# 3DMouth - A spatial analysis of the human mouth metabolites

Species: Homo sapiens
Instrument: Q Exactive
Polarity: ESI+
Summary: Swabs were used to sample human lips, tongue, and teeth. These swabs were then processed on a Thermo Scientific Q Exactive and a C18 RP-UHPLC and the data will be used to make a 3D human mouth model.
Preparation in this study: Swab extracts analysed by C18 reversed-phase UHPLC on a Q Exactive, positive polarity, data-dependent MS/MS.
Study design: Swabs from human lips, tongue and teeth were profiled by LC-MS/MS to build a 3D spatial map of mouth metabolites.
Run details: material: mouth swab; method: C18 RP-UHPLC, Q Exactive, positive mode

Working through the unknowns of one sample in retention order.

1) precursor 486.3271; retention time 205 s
FAINT, <5% at m/z 148.105; 177.112 [C8H17O4+].
MODERATE, 5-25% at m/z 85.065 [C5H9O+]; 104.079; 117.091 [C6H13O2+]; 133.086 [C6H13O3+]; 173.117 [C9H17O3+]; 486.327 [C22H48NO10+ (precursor)].
INTENSE, >25% at m/z 87.045 [C4H7O2+]; 89.060 [C4H9O2+]; 103.076 [C5H11O2+]; 129.091 [C7H13O2+]; 147.101 [C7H15O3+].
Tentatively C=CCOCCOCCOCCOCCOCCOCCOCCOCCOCCOC (C22H44O10, [M+NH4]+). Class: Organooxygen compounds. Estimated probability 0.61.
Possible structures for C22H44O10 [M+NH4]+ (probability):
  C=CCOCCOCCOCCOCCOCCOCCOCCOCCOCCOC (61%)
  none of these (39%)

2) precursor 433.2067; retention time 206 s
FAINT, <5% at m/z 127.075 [C7H11O2+]; 129.055 [C6H9O3+].
MODERATE, 5-25% at m/z 83.050 [C5H7O+]; 111.044 [C6H7O2+]; 156.073; 173.081 [C8H13O4+]; 217.107 [C10H17O5+]; 389.180 [C18H29O9+ (loss of C2H4O)].
INTENSE, >25% at m/z 155.070; 433.206 [C20H33O10+ (precursor)].
Tentatively 1,4,7,14,17,20-hexaoxacyclohexacosane-8,13,21,26-tetrone, O=C1CCCCC(=O)OCCOCCOC(=O)CCCCC(=O)OCCOCCO1 (C20H32O10, [M+H]+). Class: Carboxylic acids and derivatives. Estimated probability 0.67.
Possible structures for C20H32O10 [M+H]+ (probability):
  1,4,7,14,17,20-hexaoxacyclohexacosane-8,13,21,26-tetrone, O=C1CCCCC(=O)OCCOCCOC(=O)CCCCC(=O)OCCOCCO1 (67%)
  none of these (33%)

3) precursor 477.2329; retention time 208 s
FAINT, <5% at m/z 89.060 [C4H9O2+]; 101.060; 103.076; 181.062; 261.133 [C12H21O6+]; 407.225; 433.206 [C20H33O10+ (loss of C2H4O)].
MODERATE, 5-25% at m/z 83.050 [C5H7O+]; 111.044 [C6H7O2+]; 127.076 [C7H11O2+]; 129.055 [C6H9O3+]; 156.074; 217.107 [C10H17O5+]; 289.112 [C9H21O10+]; 389.181 [C18H29O9+ (loss of C4H8O2)].
INTENSE, >25% at m/z 155.070; 173.081 [C8H13O4+].
Ion C22H37O11+, likely [M+H]+ of C22H36O11; structure open. Estimated probability 0.78.
Possible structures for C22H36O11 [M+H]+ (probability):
  O=C1CCCCC(=O)OCCOCCOC(=O)CCCCC(=O)OCCOCCOCCO1 (in silico) (20%)
  none of these (80%)

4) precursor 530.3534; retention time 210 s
MODERATE, 5-25% at m/z 85.065 [C5H9O+]; 104.079; 117.091 [C6H13O2+]; 133.086 [C6H13O3+]; 173.117 [C9H17O3+]; 177.112 [C8H17O4+]; 530.353 [C24H52NO11+ (precursor)].
INTENSE, >25% at m/z 87.045 [C4H7O2+]; 89.060 [C4H9O2+]; 103.076 [C5H11O2+]; 129.091 [C7H13O2+]; 147.101 [C7H15O3+].
Tentatively C=CCOCCOCCOCCOCCOCCOCCOCCOCCOCCOCCOC (C24H48O11, [M+NH4]+). Estimated probability 0.52.
Possible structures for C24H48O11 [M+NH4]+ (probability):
  C=CCOCCOCCOCCOCCOCCOCCOCCOCCOCCOCCOC (52%)
  C=COCCCOCCOCCOCCOCCOCCOCCOCCOCCOCCOC (3%)
  none of these (45%)

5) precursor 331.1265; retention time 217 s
FAINT, <5% at m/z 83.051 [C5H7O+]; 89.061 [C4H9O2+]; 101.061 [C5H9O2+]; 106.067 [C7H8N+]; 110.060 [C6H8NO+]; 114.093 [C6H12NO+]; 123.093 [C7H11N2+]; 129.055; 156.076; 158.120 [C8H16NO2+]; 167.120 [C9H15N2O+]; 205.102; 207.113; 217.107; 218.110; 219.116 [C12H15N2O2+]; 237.127 [C12H17N2O3+ (loss of C3H3NaO2)]; 261.138; 287.136 [C14H20N2NaO3+ (loss of CO2)]; 299.165.
MODERATE, 5-25% at m/z 111.044 [C6H7O2+]; 149.071; 155.070; 173.081; 175.086; 193.097; 227.115 [C12H16N2NaO+].
INTENSE, >25% at m/z 331.126 [C15H20N2NaO5+ (precursor)].
Ion C15H20N2NaO5+, likely [M+Na]+ of C15H20N2O5; structure open. This ion alone may not settle the call. Estimated probability 0.76.

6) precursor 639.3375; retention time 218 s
FAINT, <5% at m/z 114.093; 158.117; 331.126 [C11H23O11+].
INTENSE, >25% at m/z 639.335 [C28H56KO13+ (precursor)].
Ion C28H56KO13+, likely [M+K]+ of C28H56O13; structure open. This ion alone may not settle the call. Estimated probability 0.82.

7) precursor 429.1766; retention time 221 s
FAINT, <5% at m/z 121.076; 123.092 [C7H11N2+]; 133.086; 147.055 [C8H7N2O+]; 193.061; 282.116; 324.117.
MODERATE, 5-25% at m/z 89.060; 103.076 [C5H11O2+]; 147.101 [C7H15O3+]; 150.074; 175.050 [C9H7N2O2+]; 194.100; 220.080; 255.134; 281.113 [C13H17N2O5+]; 323.113 [C17H15N4O3+]; 429.176 [C21H25N4O6+ (precursor)].
INTENSE, >25% at m/z 107.071 [C4H11O3+]; 149.071 [C8H9N2O+]; 193.097 [C10H13N2O2+]; 219.076 [C11H11N2O3+].
Tentative composition C21H25N4O6+. Estimated probability 0.56.
Possible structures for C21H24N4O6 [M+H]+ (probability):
  Cc1ccc(NC(=O)Nc2ccc(C)c(NC(=O)OCCOCCO)c2)cc1N=C=O (in silico) (14%)
  none of these (86%)

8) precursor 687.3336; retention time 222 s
FAINT, <5% at m/z 199.096 [C10H15O4+]; 477.232.
MODERATE, 5-25% at m/z 83.050 [C5H7O+]; 89.060 [C4H9O2+]; 103.076 [C5H11O2+]; 111.044 [C6H7O2+]; 129.055 [C6H9O3+]; 156.073; 175.050 [C9H7N2O2+]; 175.086; 213.102 [C13H13N2O+]; 215.118 [C13H15N2O+]; 218.110; 255.134 [C12H19N2O4+]; 260.111; 261.133 [C12H21O6+]; 365.170; 366.174; 389.180; 434.210; 581.270 [C28H41N2O11+].
INTENSE, >25% at m/z 149.071 [C8H9N2O+]; 155.070; 173.081 [C8H13O4+]; 193.097 [C10H13N2O2+]; 217.107 [C10H17O5+]; 259.107 [C14H15N2O3+]; 433.206.
Tentative composition C32H51N2O14+. Estimated probability 0.85.
